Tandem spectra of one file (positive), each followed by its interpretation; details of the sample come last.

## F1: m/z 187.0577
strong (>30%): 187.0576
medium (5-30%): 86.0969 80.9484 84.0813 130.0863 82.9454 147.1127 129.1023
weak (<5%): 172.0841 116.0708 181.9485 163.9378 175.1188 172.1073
No formula scored well. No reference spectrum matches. Observed at 38 s.

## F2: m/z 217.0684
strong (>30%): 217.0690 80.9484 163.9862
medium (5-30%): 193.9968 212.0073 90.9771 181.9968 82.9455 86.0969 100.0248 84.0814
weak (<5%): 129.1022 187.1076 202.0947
No formula scored well. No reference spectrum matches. Observed at 39 s.

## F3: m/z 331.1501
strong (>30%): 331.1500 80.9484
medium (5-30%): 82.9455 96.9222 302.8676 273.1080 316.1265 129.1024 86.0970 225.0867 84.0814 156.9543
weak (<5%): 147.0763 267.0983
C14H23N2O7+; most likely C14H22N2O7 as [M+H]+. No structure assigned. Observed at 41 s.

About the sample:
Source given for the study: environmental samples
MS platform: Q Exactive
Preparation in this study: Seawater organic matter extracted (PPL solid phase extraction); LC-MS/MS on Q Exactive, positive mode, DDA versus IODA acquisition.
Sample: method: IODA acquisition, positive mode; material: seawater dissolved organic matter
Data set: IODA Seawater Metabolomics from California Redtide 2020
Repository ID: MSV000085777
